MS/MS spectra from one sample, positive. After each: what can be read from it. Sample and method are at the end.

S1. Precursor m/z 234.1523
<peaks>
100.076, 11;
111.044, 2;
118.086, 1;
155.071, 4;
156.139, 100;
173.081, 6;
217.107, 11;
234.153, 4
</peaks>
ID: Formula candidates: C11H24NO2S+ (68% of fragment height). Top candidate: [M+H]+ of C11H23NO2S. Assuming C11H24NO2S+: fragments: 156.139 C9H18NO+, 100.076 C5H10NO+. RT 9.5 min.

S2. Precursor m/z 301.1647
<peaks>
81.070, 7 (C6H9+);
85.065, 5 (C5H9O+);
93.070, 3;
95.049, 6 (C6H7O+);
95.086, 5 (C7H11+);
101.060, 4;
111.044, 4;
113.060, 100 (C6H9O2+ (loss of C9H16O4));
121.101, 6 (C9H13+ (loss of C6H12O6));
127.075, 16 (C7H11O2+ (loss of C8H14O4));
129.055, 4 (C6H9O3+ (loss of C9H16O3));
139.112, 11 (C9H15O+ (loss of C6H10O5));
157.122, 4 (C9H17O2+ (loss of C6H8O4));
283.169, 5
</peaks>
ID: Best ion formula, uncertain: C15H25O6+. This scan alone may not settle the call. RT 9.5 min.
Possible structures for C15H24O6 [M+H]+ (probability): CCC(=O)OC1CC2CC(OC(=O)CO)C1(C)OC2(C)C, p=7%; CC(=O)COC1CC2CC(OCC(=O)O)C1(C)OC2(C)C, p=3%; something else, p=90%

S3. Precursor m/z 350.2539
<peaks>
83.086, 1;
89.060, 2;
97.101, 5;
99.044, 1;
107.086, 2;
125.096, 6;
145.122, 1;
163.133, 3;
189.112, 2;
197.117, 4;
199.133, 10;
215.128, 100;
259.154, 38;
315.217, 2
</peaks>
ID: Composition C17H36NO6+; not identified further. Some main peaks are unassigned, so the spectrum may be mixed. RT 9.5 min.

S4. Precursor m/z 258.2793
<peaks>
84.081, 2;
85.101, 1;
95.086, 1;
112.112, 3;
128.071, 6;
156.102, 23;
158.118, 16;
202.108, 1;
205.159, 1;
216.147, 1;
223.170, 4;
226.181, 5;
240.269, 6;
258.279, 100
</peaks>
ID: Best ion formula, uncertain: C16H36NO+. This scan alone may not settle the call. RT 9.5 min.

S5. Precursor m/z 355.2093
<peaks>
81.070, 3 (C6H9+);
95.086, 5 (C7H11+);
107.086, 4 (C8H11+);
113.000, 3;
119.086, 5 (C9H11+);
121.101, 4 (C9H13+);
123.081, 4 (C8H11O+);
131.107, 4 (C7H15O2+);
213.092, 8;
213.142, 14;
228.115, 11;
320.229, 5;
323.184, 12 (C16H28NaO5+ (loss of CH4O));
355.211, 100 (C17H32NaO6+ precursor)
</peaks>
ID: Ion C17H32NaO6+, likely [M+Na]+ of C17H32O6; structure open. This ion alone may not settle the call. RT 9.5 min.

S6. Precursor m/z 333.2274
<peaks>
81.070, 11 (C6H9+);
85.065, 10 (C5H9O+);
93.070, 9 (C7H9+);
98.984, 62;
107.086, 10 (C8H11+);
119.086, 9 (C9H11+);
125.096, 14 (C8H13O+);
149.096, 9 (C10H13O+ (loss of C7H20O5));
173.133, 10 (C13H17+ (loss of C4H16O6));
176.989, 10;
199.133, 8 (C11H19O3+ (loss of C6H14O3));
215.128, 100 (C11H19O4+ (loss of C6H14O2));
259.154, 20 (C13H23O5+ (loss of C4H10O));
315.196, 19
</peaks>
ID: Ion C17H33O6+, likely [M+H]+ of C17H32O6; structure open. RT 9.6 min.

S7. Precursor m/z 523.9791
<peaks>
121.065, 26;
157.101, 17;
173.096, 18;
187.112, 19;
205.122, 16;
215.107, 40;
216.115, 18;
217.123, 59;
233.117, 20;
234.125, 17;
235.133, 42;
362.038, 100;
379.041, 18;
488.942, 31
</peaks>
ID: Formula candidates: C16H19BrN3O8S2+ (100% of fragment height). Assuming C16H19BrN3O8S2+: assigned ions: 488.942 C16H14BrN2O7S2+, 379.041 C16H15N2O5S2+, 362.038 C13H16NO7S2+, 235.133 C14H19O3+, 234.125 C12H16N3O2+, 233.117 C14H17O3+, 217.123 C14H17O2+, 215.107 C14H15O2+, 205.122 C13H17O2+, 187.112 C13H15O+, 173.096 C12H13O+, 157.101 C12H13+, 121.065 C8H9O+. Mass differences fit H2O + NH3 to 488.942. RT 9.6 min.

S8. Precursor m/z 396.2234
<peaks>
81.070, 2;
83.049, 12 (C5H7O+);
93.070, 2;
95.086, 2;
99.044, 100 (C5H7O2+);
101.060, 5 (C5H9O2+);
109.065, 2;
115.075, 25 (C6H11O2+);
119.086, 2;
133.101, 2;
159.117, 2;
338.267, 3;
347.184, 2;
361.239, 2
</peaks>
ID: Ion C17H34NO9+, likely [M+NH4]+ of C17H30O9; structure open. RT 9.6 min.

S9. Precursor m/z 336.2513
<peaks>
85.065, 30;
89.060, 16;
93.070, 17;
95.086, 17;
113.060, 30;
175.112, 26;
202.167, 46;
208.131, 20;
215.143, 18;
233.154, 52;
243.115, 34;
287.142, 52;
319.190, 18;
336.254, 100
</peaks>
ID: Low-mass fragments fit 113.060 C6H9O2+, 95.086 C7H11+, 93.070 C7H9+, 89.060 C4H9O2+, 85.065 C5H9O+. RT 9.6 min.

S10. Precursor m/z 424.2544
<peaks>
80.948, 5;
81.071, 5 (C6H9+);
83.049, 27 (C5H7O+);
97.065, 5 (C6H9O+);
99.044, 100 (C5H7O2+);
101.060, 9 (C5H9O2+);
107.085, 6 (C8H11+);
109.065, 5 (C7H9O+);
109.101, 5 (C8H13+);
115.075, 65 (C6H11O2+);
117.055, 7 (C5H9O3+);
131.070, 5 (C6H11O3+);
161.096, 5 (C11H13O+);
360.219, 5
</peaks>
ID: Ion C19H38NO9+, likely [M+NH4]+ of C19H34O9; structure open. This scan alone may not settle the call. RT 9.6 min.

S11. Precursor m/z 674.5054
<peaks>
87.045, 2;
89.060, 1;
99.081, 5 (C6H11O+);
101.096, 4;
115.075, 17 (C6H11O2+);
117.091, 100 (C6H13O2+);
133.086, 2;
160.919, 2;
175.133, 35 (C9H19O3+);
233.175, 16 (C12H25O4+);
291.216, 3;
293.346, 1;
349.255, 2;
520.542, 2
</peaks>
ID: Likely PPG (11), CC(O)COC(C)COC(C)COC(C)COC(C)COC(C)COC(C)COC(C)COC(C)COC(C)COC(C)CO (C33H68O12, [M+NH4]+). Class: Organooxygen compounds. RT 9.6 min.
Possible structures for C33H68O12 [M+NH4]+ (probability): PPG (11), CC(O)COC(C)COC(C)COC(C)COC(C)COC(C)COC(C)COC(C)COC(C)COC(C)COC(C)CO, p=71%; something else, p=29%

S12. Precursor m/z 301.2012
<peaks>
81.070, 9 (C6H9+);
93.070, 9 (C7H9+);
95.086, 12 (C7H11+);
97.065, 8 (C6H9O+);
99.044, 100 (C5H7O2+);
107.086, 15 (C8H11+ (loss of C8H18O5));
109.101, 11 (C8H13+ (loss of C8H16O5));
113.060, 17 (C6H9O2+ (loss of C10H20O3));
117.055, 7 (C5H9O3+ (loss of C11H20O2));
131.070, 31 (C6H11O3+ (loss of C10H18O2));
135.117, 26 (C10H15+ (loss of C6H14O5));
153.128, 27 (C10H17O+ (loss of C6H12O4));
283.170, 8;
283.283, 9
</peaks>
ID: Ion C16H29O5+, likely [M+H]+ of C16H28O5; structure open. RT 9.6 min.

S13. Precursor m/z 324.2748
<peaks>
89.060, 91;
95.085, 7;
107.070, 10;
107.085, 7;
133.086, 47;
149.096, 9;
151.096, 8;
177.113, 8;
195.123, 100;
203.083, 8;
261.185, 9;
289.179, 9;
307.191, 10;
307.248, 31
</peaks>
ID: Mass differences fit NH3 to 307.248. Low-mass fragments fit 107.085 C8H11+, 107.070 C4H11O3+, 95.085 C7H11+, 89.060 C4H9O2+. RT 9.6 min.

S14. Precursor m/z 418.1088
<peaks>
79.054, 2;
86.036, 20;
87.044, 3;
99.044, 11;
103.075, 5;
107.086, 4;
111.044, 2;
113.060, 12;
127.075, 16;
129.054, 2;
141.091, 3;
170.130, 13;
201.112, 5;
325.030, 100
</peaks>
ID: Formula candidates: C15H20N3O11+ (100% of fragment height). Low-mass fragments fit 127.075 C7H11O2+, 113.060 C6H9O2+, 103.075 C5H11O2+, 99.044 C5H7O2+. RT 9.7 min.

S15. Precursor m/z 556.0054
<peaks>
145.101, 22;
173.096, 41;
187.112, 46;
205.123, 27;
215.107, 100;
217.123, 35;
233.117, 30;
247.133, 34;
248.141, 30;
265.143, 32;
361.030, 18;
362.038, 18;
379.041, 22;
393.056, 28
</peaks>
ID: Low-mass fragments fit 145.101 C11H13+. RT 9.7 min.

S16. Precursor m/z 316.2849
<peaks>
80.948, 5;
81.070, 8 (C6H9+);
83.086, 5 (C6H11+);
85.101, 8 (C6H13+);
88.076, 100 (C4H10NO+);
95.086, 8 (C7H11+);
106.086, 81 (C4H12NO2+);
109.101, 7 (C8H13+);
207.081, 16;
239.107, 10;
255.232, 42 (C16H31O2+ (loss of C2H7NO));
267.102, 6;
298.311, 7;
299.168, 7
</peaks>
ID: [M+H]+ of C18H37NO3; a weak lead is N,N-bis(2-hydroxyethyl)tetradecanamide, CCCCCCCCCCCCCC(=O)N(CCO)CCO or something close to it. Class: Fatty Acyls. RT 9.7 min.
Possible structures for C18H37NO3 [M+H]+ (probability): N,N-bis(2-hydroxyethyl)tetradecanamide, CCCCCCCCCCCCCC(=O)N(CCO)CCO, p=62%; something else, p=38%

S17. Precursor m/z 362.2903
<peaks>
81.070, 13 (C6H9+);
85.101, 29 (C6H13+);
95.086, 23 (C7H11+);
113.096, 37 (C7H13O+);
121.101, 21 (C9H13+);
139.112, 22 (C9H15O+);
149.096, 13 (C10H13O+);
165.128, 15 (C11H17O+ (loss of C8H23NO4));
183.138, 14 (C11H19O2+ (loss of C8H21NO3));
185.118, 24 (C10H17O3+ (loss of C9H23NO2));
217.144, 17 (C11H21O4+ (loss of C8H19NO));
277.216, 100 (C18H29O2+ (loss of CH11NO3));
295.227, 100 (C18H31O3+ (loss of CH9NO2));
309.243, 90 (C19H33O3+ (loss of 2 H2O + NH3))
</peaks>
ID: Tentatively the lipid FA 18:1;O3 methyl ester (C19H36O5, [M+NH4]+). RT 9.7 min.

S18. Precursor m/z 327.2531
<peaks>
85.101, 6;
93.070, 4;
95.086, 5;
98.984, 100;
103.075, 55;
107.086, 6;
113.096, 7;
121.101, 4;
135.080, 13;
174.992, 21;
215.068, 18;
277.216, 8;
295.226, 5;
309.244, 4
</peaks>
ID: Ion C19H35O4+, likely [M+H]+ of C19H34O4; structure open. Some main peaks are unassigned, so the spectrum may be mixed. RT 9.7 min.

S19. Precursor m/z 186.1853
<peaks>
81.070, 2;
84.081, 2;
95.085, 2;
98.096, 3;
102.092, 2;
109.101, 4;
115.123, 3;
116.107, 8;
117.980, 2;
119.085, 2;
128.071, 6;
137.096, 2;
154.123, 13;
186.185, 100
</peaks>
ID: Ion C11H24NO+, likely [M+H]+ of C11H23NO; structure open. RT 9.7 min.

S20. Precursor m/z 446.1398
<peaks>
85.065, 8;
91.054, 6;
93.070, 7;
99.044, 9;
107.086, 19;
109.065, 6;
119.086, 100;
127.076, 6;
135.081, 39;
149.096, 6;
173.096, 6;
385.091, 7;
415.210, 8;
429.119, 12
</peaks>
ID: Formula candidates: C29H20NO4+ (79% of fragment height); C19H29NO7PS+ (82% of fragment height); C26H21FNO5+ (79% of fragment height). Low-mass fragments fit 149.096 C10H13O+, 135.081 C9H11O+, 127.076 C7H11O2+, 119.086 C9H11+, 109.065 C7H9O+, 107.086 C8H11+, 99.044 C5H7O2+, 93.070 C7H9+, 91.054 C7H7+, 85.065 C5H9O+. RT 9.7 min.

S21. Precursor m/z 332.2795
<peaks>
81.070, 11 (C6H9+);
83.086, 17 (C6H11+);
93.070, 18 (C7H9+);
95.086, 43 (C7H11+);
97.065, 10 (C6H9O+);
99.044, 8 (C5H7O2+);
107.086, 32 (C8H11+);
109.101, 27 (C8H13+);
121.101, 29 (C9H13+);
135.117, 100 (C10H15+ (loss of C8H23NO4));
149.133, 17 (C11H17+ (loss of C7H21NO4));
153.128, 25 (C10H17O+ (loss of C8H21NO3));
191.180, 29;
315.198, 15
</peaks>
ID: Ion C18H38NO4+, likely [M+NH4]+ of C18H34O4; structure open. RT 9.7 min.
Possible structures for C18H34O4 [M+NH4]+ (probability): CC(C)CC(C)(C#CC(C)(CC(C)C)OCCO)OCCO, p=29%; something else, p=71%

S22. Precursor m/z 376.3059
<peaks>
83.086, 14 (C6H11+);
89.060, 9;
93.070, 11 (C7H9+);
95.086, 17 (C7H11+);
107.086, 26 (C8H11+);
109.101, 15 (C8H13+);
119.085, 7 (C9H11+);
121.101, 21 (C9H13+);
135.117, 100 (C10H15+);
149.133, 10 (C11H17+);
151.096, 14 (C6H15O4+);
153.128, 9 (C10H17O+);
191.179, 31 (C14H23+ (loss of C6H19NO5));
209.190, 7
</peaks>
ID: Ion C20H42NO5+, likely [M+NH4]+ of C20H38O5; structure open. RT 9.8 min.

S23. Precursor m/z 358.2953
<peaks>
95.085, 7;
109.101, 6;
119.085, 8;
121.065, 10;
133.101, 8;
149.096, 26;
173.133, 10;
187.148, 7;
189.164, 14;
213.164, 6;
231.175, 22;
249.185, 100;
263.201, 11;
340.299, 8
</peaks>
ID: Composition C20H40NO4+; not identified further. This scan alone may not settle the call. Some main peaks are unassigned, so the spectrum may be mixed. RT 9.8 min.

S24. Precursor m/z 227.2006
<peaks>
83.086, 14 (C6H11+ (loss of C8H16O2));
90.977, 12;
95.086, 38 (C7H11+ (loss of C7H16O2));
100.112, 100;
107.086, 13 (C8H11+ (loss of C6H16O2));
109.101, 36 (C8H13+ (loss of C6H14O2));
121.101, 23 (C9H13+ (loss of C5H14O2));
123.117, 14 (C9H15+ (loss of C5H12O2));
135.117, 20;
149.133, 24 (C11H17+ (loss of C3H10O2));
151.148, 34 (C11H19+ (loss of C3H8O2));
186.185, 30;
191.180, 31 (C14H23+ (loss of 2 H2O));
209.165, 31
</peaks>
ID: Ion C14H27O2+, likely [M+H]+ of C14H26O2; structure open. RT 9.8 min.

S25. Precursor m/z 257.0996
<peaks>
95.086, 3;
109.102, 3;
169.102, 3;
173.097, 2;
183.117, 4;
197.133, 10 (C15H17+ (loss of COS));
211.058, 13 (C14H11S+ (loss of C2H6O));
211.149, 4;
215.144, 5;
221.133, 3;
225.073, 7 (C15H13S+ (loss of CH4O));
239.143, 10;
240.097, 100 (C16H16S+•);
257.099, 87 (C16H17OS+ precursor)
</peaks>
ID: Ion C16H17OS+, likely [M+H]+ of C16H16OS; structure open. This scan alone may not settle the call. RT 9.8 min.

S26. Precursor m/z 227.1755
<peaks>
83.086, 7 (C6H11+ (loss of C6H12N2O2));
90.977, 13;
95.086, 7 (C7H11+ (loss of C5H12N2O2));
100.112, 100 (C6H14N+ (loss of C6H9NO2));
109.101, 8 (C8H13+ (loss of C4H10N2O2));
116.107, 12 (C6H14NO+ (loss of C6H9NO));
121.101, 6 (C9H13+ (loss of C3H10N2O2));
135.117, 6 (C10H15+ (loss of C2H8N2O2));
149.133, 7 (C11H17+ (loss of CH6N2O2));
151.148, 7 (C11H19+ (loss of CH4N2O2));
186.185, 55;
191.179, 7;
209.165, 31 (C12H21N2O+ (loss of H2O));
227.176, 51 (C12H23N2O2+ precursor)
</peaks>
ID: [M+H]+ of C12H22N2O2; best candidate, uncertain: 1,8-diazacyclotetradecane-2,7-dione, O=C1CCCCC(=O)NCCCCCCN1. RT 9.8 min.
Possible structures for C12H22N2O2 [M+H]+ (probability): 1,8-diazacyclotetradecane-2,7-dione, O=C1CCCCC(=O)NCCCCCCN1, p=59%; something else, p=41%

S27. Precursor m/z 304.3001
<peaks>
91.054, 37 (C7H7+);
212.237, 24 (C14H30N+ (loss of C7H8));
304.300, 100 (C21H38N+ precursor)
</peaks>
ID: Benzododecinium, CCCCCCCCCCCC[N+](C)(C)Cc1ccccc1 or a close isomer (C21H38N, [M]+). Class: Benzene and substituted derivatives. RT 9.8 min.
Possible structures for C21H38N [M]+ (probability): Benzododecinium, CCCCCCCCCCCC[N+](C)(C)Cc1ccccc1, p=97%; something else, p=3%

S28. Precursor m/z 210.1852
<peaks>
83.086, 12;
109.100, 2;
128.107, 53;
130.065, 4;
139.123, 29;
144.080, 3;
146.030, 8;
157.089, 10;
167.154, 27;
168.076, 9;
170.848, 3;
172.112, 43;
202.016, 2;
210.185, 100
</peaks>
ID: Composition C13H24NO+; not identified further. This scan alone may not settle the call. RT 9.9 min.

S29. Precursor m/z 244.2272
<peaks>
81.070, 10 (C6H9+ (loss of C8H21NO2));
83.086, 11 (C6H11+ (loss of C8H19NO2));
85.101, 11 (C6H13+ (loss of C8H17NO2));
87.044, 6 (C4H7O2+ (loss of C10H23N));
95.086, 30 (C7H11+ (loss of C7H19NO2));
97.101, 4 (C7H13+ (loss of C7H17NO2));
109.101, 21 (C8H13+ (loss of C6H17NO2));
123.117, 4 (C9H15+ (loss of C5H15NO2));
141.091, 38;
183.175, 9 (C12H23O+ (loss of C2H7NO));
226.180, 4;
226.217, 27 (C14H28NO+ (loss of H2O));
227.201, 91 (C14H27O2+ (loss of NH3));
244.227, 100 (C14H30NO2+ precursor)
</peaks>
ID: [M+H]+ of C14H29NO2; a weak lead is N-lauroylethanolamine, CCCCCCCCCCCC(=O)NCCO or something close to it. RT 9.9 min.

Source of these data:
Source given for the study: environmental samples
Instrument: Q Exactive
Study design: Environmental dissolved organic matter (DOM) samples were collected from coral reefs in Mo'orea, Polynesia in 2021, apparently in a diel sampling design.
Setting: coral reef
Material: reef water dissolved organic matter
Project: Moorea2021 Diel PearlJam Recharge
Keywords: Coral reefs, DOM
